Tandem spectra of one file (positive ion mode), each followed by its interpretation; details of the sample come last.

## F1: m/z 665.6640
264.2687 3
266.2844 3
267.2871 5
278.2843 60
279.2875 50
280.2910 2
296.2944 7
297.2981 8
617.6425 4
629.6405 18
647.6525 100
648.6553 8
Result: Ion formula C43H86NO3+; adduct and structure open. The selected precursor is its M+1 isotope peak.

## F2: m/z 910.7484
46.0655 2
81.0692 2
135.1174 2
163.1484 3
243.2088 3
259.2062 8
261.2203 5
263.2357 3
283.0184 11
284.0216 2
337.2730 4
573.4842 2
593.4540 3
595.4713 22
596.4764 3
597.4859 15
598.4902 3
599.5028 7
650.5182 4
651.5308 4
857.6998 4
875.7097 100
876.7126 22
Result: Tentative composition C57H100NO7+.
Annotated peaks: 875.7097 = C57H95O6+ (loss of H2O + NH3) | 599.5028 = C39H67O4+ | 597.4859 = C39H65O4+ | 595.4713 = C39H63O4+ | 261.2203 = C18H29O+ | 259.2062 = C18H27O+

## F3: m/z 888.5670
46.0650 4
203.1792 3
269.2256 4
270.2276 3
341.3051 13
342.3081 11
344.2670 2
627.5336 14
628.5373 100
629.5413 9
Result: Ion formula C47H84O13P+; adduct and structure open. The selected precursor is its M+1 isotope peak.

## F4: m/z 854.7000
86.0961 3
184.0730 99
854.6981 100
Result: C50H97NO7P+; most likely C50H96NO7P as [M+H]+. No structure assigned. Class: Glycerophospholipids.
Annotated peaks: 854.6981 = C50H97NO7P+ precursor | 184.0730 = C5H15NO4P+

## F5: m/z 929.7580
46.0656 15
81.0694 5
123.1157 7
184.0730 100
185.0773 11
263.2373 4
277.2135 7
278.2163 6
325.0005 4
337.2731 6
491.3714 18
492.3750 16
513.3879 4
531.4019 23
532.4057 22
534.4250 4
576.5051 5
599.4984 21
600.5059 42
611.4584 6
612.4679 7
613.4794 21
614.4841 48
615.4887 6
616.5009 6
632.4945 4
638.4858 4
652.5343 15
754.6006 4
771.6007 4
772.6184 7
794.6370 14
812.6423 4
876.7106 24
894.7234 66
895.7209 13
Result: Low-mass fragments fit 81.0694 C6H9+, 46.0656 C2H8N+. No formula scored well. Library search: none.

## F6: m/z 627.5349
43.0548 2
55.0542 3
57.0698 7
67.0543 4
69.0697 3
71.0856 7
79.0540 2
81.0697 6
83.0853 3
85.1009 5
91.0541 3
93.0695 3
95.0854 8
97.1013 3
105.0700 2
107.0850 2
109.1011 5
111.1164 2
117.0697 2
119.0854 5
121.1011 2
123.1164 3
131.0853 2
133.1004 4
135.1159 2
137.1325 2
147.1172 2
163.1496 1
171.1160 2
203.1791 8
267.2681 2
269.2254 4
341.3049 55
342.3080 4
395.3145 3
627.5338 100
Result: Tentative composition C41H71O4+.
Annotated peaks: 627.5338 = C41H71O4+ precursor | 395.3145 = C24H43O4+ | 341.3049 = C21H41O3+ | 269.2254 = C20H29+ | 267.2681 = C18H35O+ | 203.1791 = C15H23+ | 133.1004 = C10H13+ | 123.1164 = C9H15+ | 119.0854 = C9H11+ | 111.1164 = C8H15+ | 109.1011 = C8H13+ | 105.0700 = C8H9+ | 97.1013 = C7H13+ | 95.0854 = C7H11+ | 93.0695 = C7H9+ | 91.0541 = C7H7+ | 85.1009 = C6H13+ | 83.0853 = C6H11+ | 81.0697 = C6H9+ | 79.0540 = C6H7+ | 71.0856 = C5H11+ | 69.0697 = C5H9+ | 67.0543 = C5H7+ | 57.0698 = C4H9+ | 55.0542 = C4H7+ | 43.0548 = C3H7+

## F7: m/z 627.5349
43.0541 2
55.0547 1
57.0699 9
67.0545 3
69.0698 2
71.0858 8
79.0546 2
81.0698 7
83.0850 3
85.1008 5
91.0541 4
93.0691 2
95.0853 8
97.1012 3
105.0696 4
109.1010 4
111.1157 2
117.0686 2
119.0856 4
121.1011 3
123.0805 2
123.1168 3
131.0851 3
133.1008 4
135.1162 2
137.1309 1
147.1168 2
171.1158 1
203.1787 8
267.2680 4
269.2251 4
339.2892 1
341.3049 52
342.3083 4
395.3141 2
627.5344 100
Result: Tentative composition C41H71O4+.
Annotated peaks: 627.5344 = C41H71O4+ precursor | 395.3141 = C24H43O4+ | 341.3049 = C21H41O3+ | 269.2251 = C20H29+ | 267.2680 = C18H35O+ | 203.1787 = C15H23+ | 135.1162 = C10H15+ | 133.1008 = C10H13+ | 131.0851 = C10H11+ | 123.1168 = C9H15+ | 121.1011 = C9H13+ | 119.0856 = C9H11+ | 109.1010 = C8H13+ | 105.0696 = C8H9+ | 97.1012 = C7H13+ | 95.0853 = C7H11+ | 93.0691 = C7H9+ | 91.0541 = C7H7+ | 85.1008 = C6H13+ | 83.0850 = C6H11+ | 81.0698 = C6H9+ | 79.0546 = C6H7+ | 71.0858 = C5H11+ | 69.0698 = C5H9+ | 67.0545 = C5H7+ | 57.0699 = C4H9+

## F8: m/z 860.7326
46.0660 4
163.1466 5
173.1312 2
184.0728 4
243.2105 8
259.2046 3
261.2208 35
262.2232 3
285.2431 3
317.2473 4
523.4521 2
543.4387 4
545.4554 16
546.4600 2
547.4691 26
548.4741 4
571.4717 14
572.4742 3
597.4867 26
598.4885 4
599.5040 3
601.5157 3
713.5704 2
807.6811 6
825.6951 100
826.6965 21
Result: Tentative composition C53H98NO7+.
Annotated peaks: 825.6951 = C53H93O6+ (loss of H2O + NH3) | 571.4717 = C37H63O4+ | 545.4554 = C35H61O4+ | 261.2208 = C18H29O+ | 243.2105 = C18H27+

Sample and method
Sample origin: Homo sapiens
Mass spectrometer: 6545 Q-TOF LC/MS
Dose: 20 uL injection
Data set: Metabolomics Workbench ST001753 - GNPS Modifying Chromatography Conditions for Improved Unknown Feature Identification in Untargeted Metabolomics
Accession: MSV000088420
